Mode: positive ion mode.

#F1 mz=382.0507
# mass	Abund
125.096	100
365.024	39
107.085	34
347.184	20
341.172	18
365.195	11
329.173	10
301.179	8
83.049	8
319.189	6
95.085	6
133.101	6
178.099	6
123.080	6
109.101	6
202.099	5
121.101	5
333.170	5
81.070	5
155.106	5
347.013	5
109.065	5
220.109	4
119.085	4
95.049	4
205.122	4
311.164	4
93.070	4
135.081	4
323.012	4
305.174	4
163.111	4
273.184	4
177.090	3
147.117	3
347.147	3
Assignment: Formula candidates: C17H17ClNO5S+ 0.29. Mass differences fit NH3 to 365.024. Low-mass fragments fit 133.101 C10H13+, 125.096 C8H13O+, 107.085 C8H11+, 95.085 C7H11+, 83.049 C5H7O+. Eluted at 8.4 min.

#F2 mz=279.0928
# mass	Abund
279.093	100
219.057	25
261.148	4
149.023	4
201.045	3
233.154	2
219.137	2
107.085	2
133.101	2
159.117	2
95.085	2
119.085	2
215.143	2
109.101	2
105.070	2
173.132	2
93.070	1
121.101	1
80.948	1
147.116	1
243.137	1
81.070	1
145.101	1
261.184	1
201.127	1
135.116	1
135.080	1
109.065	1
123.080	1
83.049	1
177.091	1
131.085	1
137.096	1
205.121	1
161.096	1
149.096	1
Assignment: Best ion formula, uncertain: C18H16OP+. A better scan would help confirm this. Eluted at 8.4 min.

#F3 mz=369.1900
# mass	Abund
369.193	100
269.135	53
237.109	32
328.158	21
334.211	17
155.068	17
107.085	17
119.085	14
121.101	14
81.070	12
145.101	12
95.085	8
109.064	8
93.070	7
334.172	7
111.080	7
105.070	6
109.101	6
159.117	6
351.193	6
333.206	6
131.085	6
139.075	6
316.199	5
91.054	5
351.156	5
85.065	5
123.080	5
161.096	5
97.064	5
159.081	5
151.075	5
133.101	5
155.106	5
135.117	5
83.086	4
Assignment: Low-mass fragments fit 145.101 C11H13+, 121.101 C9H13+, 119.085 C9H11+, 107.085 C8H11+, 81.070 C6H9+. Eluted at 8.4 min.

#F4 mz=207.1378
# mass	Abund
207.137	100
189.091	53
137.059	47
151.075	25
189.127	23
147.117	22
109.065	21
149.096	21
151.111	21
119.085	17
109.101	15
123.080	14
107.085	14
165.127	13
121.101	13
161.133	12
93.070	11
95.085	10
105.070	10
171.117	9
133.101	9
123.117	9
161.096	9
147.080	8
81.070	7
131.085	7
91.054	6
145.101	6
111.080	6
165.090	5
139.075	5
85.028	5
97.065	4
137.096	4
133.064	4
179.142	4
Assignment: Main product ions: 189.127 C13H17O+, 151.075 C9H11O2+, 149.096 C10H13O+, 147.117 C11H15+, 137.059 C8H9O2+, 109.065 C7H9O+. The ion is C13H19O2+. Eluted at 8.4 min.

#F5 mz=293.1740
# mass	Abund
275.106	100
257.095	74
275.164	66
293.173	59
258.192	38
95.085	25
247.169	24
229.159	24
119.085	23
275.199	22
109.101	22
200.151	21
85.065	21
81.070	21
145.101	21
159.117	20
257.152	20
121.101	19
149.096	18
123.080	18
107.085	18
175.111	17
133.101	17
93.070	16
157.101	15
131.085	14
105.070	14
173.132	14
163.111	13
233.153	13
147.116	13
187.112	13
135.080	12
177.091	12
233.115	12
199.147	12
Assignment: Best ion formula, uncertain: C17H25O4+. Eluted at 8.5 min.

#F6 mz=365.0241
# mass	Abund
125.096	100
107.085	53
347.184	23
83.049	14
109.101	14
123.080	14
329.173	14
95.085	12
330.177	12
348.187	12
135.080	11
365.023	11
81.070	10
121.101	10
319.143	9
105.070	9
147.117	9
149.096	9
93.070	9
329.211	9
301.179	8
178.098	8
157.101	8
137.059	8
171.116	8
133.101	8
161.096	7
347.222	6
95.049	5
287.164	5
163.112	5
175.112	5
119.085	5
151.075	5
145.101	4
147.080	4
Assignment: Formula candidates: C10H15NaO11P+ 0.16. Low-mass fragments fit 125.096 C8H13O+, 123.080 C8H11O+, 109.101 C8H13+, 107.085 C8H11+, 83.049 C5H7O+. Eluted at 8.6 min.

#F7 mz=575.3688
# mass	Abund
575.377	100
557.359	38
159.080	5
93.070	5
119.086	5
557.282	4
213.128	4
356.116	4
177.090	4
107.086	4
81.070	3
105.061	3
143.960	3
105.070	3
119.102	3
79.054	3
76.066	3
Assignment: Mass differences fit H2O to 557.359. Low-mass fragments fit 159.080 C11H11O+, 119.086 C9H11+, 105.070 C8H9+, 93.070 C7H9+, 81.070 C6H9+. Eluted at 8.3 min.

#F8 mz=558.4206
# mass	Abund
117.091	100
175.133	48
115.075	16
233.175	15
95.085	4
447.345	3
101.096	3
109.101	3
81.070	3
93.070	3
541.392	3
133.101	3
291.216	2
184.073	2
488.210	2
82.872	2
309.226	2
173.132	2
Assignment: Main product ions: 175.133 C9H19O3+, 117.091 C6H13O2+. Tentatively PPG (9), CC(O)COC(C)COC(C)COC(C)COC(C)COC(C)COC(C)COC(C)COC(C)CO (C27H56O10, [M+NH4]+). Likely class: Organooxygen compounds. Eluted at 8.5 min.
Candidates for C27H56O10 [M+NH4]+, with the chance of each: 66% PPG (9), CC(O)COC(C)COC(C)COC(C)COC(C)COC(C)COC(C)COC(C)COC(C)CO; 34% other

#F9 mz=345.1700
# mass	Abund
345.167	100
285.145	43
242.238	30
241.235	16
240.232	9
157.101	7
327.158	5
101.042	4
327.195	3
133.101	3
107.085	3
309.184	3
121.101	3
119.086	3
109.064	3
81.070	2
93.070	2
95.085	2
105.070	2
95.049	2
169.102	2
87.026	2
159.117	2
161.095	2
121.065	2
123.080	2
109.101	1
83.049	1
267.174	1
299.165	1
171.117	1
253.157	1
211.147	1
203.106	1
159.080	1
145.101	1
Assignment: Low-mass fragments fit 157.101 C12H13+, 133.101 C10H13+, 121.101 C9H13+, 119.086 C9H11+, 107.085 C8H11+. Eluted at 8.5 min.

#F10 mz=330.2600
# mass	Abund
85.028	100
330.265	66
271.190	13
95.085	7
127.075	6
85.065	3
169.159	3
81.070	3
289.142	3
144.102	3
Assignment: Low-mass fragments fit 127.075 C7H11O2+, 95.085 C7H11+, 85.028 C4H5O2+. Eluted at 8.5 min.

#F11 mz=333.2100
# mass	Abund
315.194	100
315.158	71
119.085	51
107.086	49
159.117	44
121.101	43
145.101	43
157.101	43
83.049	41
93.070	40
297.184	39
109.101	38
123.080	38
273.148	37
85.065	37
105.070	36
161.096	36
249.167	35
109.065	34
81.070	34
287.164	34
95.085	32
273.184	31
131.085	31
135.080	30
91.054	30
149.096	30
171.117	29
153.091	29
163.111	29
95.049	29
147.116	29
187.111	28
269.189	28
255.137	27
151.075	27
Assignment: Low-mass fragments fit 159.117 C12H15+, 145.101 C11H13+, 121.101 C9H13+, 119.085 C9H11+, 107.086 C8H11+. Eluted at 8.5 min.

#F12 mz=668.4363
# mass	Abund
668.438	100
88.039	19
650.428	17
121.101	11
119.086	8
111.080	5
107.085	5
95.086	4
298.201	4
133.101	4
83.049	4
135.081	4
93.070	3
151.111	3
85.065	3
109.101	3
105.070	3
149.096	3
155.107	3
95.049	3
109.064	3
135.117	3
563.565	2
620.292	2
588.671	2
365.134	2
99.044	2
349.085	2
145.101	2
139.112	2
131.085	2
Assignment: Main product ions: 121.101 C9H13+, 119.086 C9H11+, 111.080 C7H11O+, 88.039 C3H6NO2+. Best ion formula, uncertain: C36H62NO10+. Eluted at 8.3 min.

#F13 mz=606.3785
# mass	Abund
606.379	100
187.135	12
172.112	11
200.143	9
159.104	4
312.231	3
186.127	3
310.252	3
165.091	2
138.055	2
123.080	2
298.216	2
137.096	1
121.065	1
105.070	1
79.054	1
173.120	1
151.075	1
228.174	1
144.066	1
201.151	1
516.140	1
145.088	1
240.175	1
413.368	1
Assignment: Formula candidates: C37H52NO6+ 0.72. Low-mass fragments fit 172.112 C12H14N+, 138.055 C7H8NO2+, 137.096 C9H13O+, 123.080 C8H11O+, 121.065 C8H9O+. Eluted at 8.4 min.

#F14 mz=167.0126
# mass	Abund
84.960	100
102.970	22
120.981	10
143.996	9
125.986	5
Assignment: Reads as calcium adduct ion (CaC5H7N2O2+). Eluted at 8.6 min.

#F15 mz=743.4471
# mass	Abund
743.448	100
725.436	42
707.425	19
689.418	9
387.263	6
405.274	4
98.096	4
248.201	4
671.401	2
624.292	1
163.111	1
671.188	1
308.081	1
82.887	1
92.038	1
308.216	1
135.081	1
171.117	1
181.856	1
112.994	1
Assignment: Mass differences fit H2O to 725.436, 2 H2O to 707.425. Low-mass fragments fit 98.096 C6H12N+. Eluted at 8.3 min.

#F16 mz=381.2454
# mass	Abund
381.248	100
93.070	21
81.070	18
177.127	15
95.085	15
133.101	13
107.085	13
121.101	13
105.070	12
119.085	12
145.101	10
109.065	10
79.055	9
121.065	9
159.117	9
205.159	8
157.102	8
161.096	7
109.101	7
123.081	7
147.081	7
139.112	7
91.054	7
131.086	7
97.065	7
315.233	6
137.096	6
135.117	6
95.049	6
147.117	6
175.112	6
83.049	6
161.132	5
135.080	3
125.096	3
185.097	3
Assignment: Formula candidates: C22H37O3S+ 0.45. Low-mass fragments fit 133.101 C10H13+, 107.085 C8H11+, 95.085 C7H11+, 93.070 C7H9+, 81.070 C6H9+. Eluted at 8.3 min.
